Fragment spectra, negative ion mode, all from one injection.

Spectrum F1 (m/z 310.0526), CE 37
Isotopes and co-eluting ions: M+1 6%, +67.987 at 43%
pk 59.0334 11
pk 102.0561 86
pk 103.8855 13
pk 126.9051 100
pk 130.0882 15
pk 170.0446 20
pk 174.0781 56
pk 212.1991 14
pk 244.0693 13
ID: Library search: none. No formula scored well. Retention 995 s.

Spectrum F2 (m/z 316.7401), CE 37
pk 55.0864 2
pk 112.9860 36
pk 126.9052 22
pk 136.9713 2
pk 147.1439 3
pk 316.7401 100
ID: Reads as inorganic or metal-containing ion. Retention 996 s.

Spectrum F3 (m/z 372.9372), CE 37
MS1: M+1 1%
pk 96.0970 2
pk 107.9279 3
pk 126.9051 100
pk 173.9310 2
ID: Reads as inorganic or metal-containing ion. Retention 998 s.

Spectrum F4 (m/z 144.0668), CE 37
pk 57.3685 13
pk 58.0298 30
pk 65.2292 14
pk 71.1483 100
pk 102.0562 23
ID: [M-H]- of C6H11NO3; best candidate, uncertain: 4-acetamidobutanoate, CC(=O)NCCCC(=O)O. Some main peaks are unassigned, so the spectrum may be mixed. Retention 1000 s.

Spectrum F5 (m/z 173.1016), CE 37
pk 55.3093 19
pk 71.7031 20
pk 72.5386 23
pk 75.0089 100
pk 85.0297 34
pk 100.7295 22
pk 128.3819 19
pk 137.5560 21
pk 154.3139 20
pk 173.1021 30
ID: Ion formula C8H14NO3-; adduct and structure open. What was isolated is the M+1 isotope of that ion. Retention 1001 s.

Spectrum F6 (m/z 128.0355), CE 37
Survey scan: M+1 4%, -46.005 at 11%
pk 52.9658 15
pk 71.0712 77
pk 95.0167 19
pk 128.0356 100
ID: Ion formula C5H6NO3-; adduct and structure open. Some main peaks are unassigned, so the spectrum may be mixed. Retention 1002 s.

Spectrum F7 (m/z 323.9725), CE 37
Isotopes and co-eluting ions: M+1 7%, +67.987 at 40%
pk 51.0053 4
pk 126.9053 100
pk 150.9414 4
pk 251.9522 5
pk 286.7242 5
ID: Reads as inorganic or metal-containing ion. Retention 1003 s.

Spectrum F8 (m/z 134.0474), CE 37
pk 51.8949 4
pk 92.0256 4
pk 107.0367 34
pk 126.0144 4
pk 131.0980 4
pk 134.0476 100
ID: [M-H]- of C5H5N5, probably Adenine, Nc1nc[nH]c2ncnc1-2. Retention 1005 s.
Fragment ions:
- 134.0476 = precursor
- 107.0367 = C4H3N4-
- 92.0256 = C4H2N3-
Candidates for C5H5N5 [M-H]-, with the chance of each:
- 0.90 Adenine, Nc1nc[nH]c2ncnc1-2
- 0.10 not listed

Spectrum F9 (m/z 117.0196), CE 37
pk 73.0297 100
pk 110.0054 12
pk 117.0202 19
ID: Likely formula C4H6O4 ([M-H]-, ion C4H5O4-). A better scan would help confirm this. The spectrum may be mixed. Retention 1006 s.
Fragment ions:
- 117.0202 = precursor
- 73.0297 = C3H5O2-
Candidates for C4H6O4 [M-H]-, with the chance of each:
- 0.39 Succinic acid, O=C(O)CCC(=O)O
- 0.05 CC(O)C(=O)C(=O)O
- 0.56 not listed

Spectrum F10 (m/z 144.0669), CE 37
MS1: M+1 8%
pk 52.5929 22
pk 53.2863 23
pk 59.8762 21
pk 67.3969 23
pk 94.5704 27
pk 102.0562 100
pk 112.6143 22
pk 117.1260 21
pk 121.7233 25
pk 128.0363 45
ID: Likely formula C6H11NO3 ([M-H]-, ion C6H10NO3-). Some main peaks are unassigned, so the spectrum may be mixed. Retention 1006 s.

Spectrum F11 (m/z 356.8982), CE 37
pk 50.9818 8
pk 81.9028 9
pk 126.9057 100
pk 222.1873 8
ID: Reads as inorganic or metal-containing ion. Retention 1009 s.

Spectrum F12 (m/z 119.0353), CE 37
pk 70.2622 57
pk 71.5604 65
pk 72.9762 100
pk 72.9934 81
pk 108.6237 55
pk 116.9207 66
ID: Best ion formula, uncertain: C4H7O4-. Some main peaks are unassigned, so the spectrum may be mixed. Retention 1009 s.

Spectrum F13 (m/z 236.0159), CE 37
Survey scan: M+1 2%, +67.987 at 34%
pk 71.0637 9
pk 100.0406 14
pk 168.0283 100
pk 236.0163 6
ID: Probably not a sample metabolite as such: salt cluster ion, C6H8NO6Na2-. A better scan would help confirm this. Retention 1011 s.

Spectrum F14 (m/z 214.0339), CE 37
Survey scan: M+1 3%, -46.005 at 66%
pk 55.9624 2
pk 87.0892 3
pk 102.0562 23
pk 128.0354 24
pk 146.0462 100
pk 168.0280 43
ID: Best ion formula, uncertain: C6H9NNaO6-. Another ion of the same compound would help confirm this. Retention 1012 s.
Fragment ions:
- 168.0280 = C5H7NNaO4-
- 146.0462 = C5H8NO4-
- 128.0354 = C5H6NO3-
- 102.0562 = C4H8NO2-

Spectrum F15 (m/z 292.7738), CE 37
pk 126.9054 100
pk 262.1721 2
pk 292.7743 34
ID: Reads as inorganic or metal-containing ion. Retention 1013 s.

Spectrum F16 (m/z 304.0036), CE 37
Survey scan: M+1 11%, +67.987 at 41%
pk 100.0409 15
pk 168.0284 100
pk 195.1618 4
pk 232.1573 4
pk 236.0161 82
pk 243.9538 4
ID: Probably not a sample metabolite as such: salt cluster ion, C7H9NO8Na3-. Retention 1015 s.

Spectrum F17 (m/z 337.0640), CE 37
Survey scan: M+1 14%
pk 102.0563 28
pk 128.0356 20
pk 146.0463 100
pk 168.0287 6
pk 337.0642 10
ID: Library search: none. Tentative formulas, best first: C9H13N4O10- (96% of fragment height). Retention 1016 s.

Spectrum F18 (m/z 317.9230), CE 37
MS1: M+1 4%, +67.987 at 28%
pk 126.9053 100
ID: Reads as inorganic or metal-containing ion. Retention 1016 s.

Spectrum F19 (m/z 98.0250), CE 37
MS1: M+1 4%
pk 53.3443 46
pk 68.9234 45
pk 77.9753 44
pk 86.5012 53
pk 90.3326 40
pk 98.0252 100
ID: Best ion formula, uncertain: C4H4NO2-. Another ion of the same compound would help confirm this. Some main peaks are unassigned, so the spectrum may be mixed. Retention 1016 s.

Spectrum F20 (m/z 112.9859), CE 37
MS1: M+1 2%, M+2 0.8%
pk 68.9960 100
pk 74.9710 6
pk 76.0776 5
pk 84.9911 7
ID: [M-H]- of C2HF3O2, probably Trifluoroacetic acid, O=C(O)C(F)(F)F. Retention 1017 s.
Fragment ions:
- 84.9911 = CF3O-
- 68.9960 = CF3-
Candidates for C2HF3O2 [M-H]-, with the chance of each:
- 0.78 Trifluoroacetic acid, O=C(O)C(F)(F)F
- 0.22 not listed

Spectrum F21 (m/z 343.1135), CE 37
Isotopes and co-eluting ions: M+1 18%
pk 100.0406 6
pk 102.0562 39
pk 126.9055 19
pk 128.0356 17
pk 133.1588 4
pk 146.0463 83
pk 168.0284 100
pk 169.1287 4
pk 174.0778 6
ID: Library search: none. Tentative formulas, best first: C14H19N2O8- (80% of fragment height). Retention 1017 s.

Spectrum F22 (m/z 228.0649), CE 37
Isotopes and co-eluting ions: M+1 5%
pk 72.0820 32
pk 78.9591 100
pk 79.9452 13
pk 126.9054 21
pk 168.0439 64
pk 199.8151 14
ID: Best ion formula, uncertain: C6H15NO6P-. Retention 1018 s.
Fragment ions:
- 168.0439 = C4H11NO4P-
- 78.9591 = O3P-
- 72.0820 = C4H10N-

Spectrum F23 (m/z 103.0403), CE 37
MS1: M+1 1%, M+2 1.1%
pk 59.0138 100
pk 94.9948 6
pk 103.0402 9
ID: Ion formula C4H7O3-; adduct and structure open. A better scan would help confirm this. Retention 1019 s.
Fragment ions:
- 103.0402 = precursor
- 59.0138 = C2H3O2-

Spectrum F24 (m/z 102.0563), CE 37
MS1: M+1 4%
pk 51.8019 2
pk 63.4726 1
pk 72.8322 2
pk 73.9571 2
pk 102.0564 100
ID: Ion formula C4H8NO2-; adduct and structure open. May be an in-source fragment. Retention 1020 s.

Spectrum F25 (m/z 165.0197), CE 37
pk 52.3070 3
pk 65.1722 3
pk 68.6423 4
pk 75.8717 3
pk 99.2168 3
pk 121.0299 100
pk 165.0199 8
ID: Likely formula C8H6O4 ([M-H]-, ion C8H5O4-). Retention 1021 s.
Fragment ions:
- 165.0199 = precursor
- 121.0299 = C7H5O2-

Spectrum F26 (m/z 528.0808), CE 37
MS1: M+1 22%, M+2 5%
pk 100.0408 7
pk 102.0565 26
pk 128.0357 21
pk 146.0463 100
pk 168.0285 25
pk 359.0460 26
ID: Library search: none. Tentative formulas, best first: C21H22NO13S- (94% of fragment height); C24H18NO13- (90% of fragment height). Retention 1022 s.

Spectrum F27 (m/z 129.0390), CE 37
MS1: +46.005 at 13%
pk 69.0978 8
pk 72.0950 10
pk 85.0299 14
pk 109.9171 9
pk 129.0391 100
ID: Ion formula C5H6NO3-; adduct and structure open. What was isolated is the M+1 isotope of that ion. Retention 1023 s.

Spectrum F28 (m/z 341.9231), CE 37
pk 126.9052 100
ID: Reads as inorganic or metal-containing ion. Retention 1026 s.

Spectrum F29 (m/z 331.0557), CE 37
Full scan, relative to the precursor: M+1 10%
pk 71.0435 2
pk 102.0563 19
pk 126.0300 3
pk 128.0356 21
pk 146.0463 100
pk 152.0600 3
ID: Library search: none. Tentative formulas, best first: C8H16N2O10P- (87% of fragment height). Top candidate: [M-H]- of C8H17N2O10P. If C8H16N2O10P-: assigned ions: 146.0463 C5H8NO4-, 128.0356 C5H6NO3-, 102.0563 C4H8NO2-. Retention 1027 s.

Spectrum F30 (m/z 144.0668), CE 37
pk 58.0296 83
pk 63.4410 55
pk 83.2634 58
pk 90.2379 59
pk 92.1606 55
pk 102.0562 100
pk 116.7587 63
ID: [M-H]- of C6H11NO3; best candidate, uncertain: 4-acetamidobutanoate, CC(=O)NCCCC(=O)O. Some main peaks are unassigned, so the spectrum may be mixed. Retention 1031 s.

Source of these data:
Source: Mus musculus
Instrument: Thermo Q Exactive Plus Orbitrap
Treatment: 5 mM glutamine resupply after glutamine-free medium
Time: 60 min after glutamine
Material: primary hepatocytes
Genotype: wild type
Sample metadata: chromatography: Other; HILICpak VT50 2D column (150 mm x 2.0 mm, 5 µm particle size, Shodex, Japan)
Project: GLS2KO vs WT mouse hepatocytes
Repository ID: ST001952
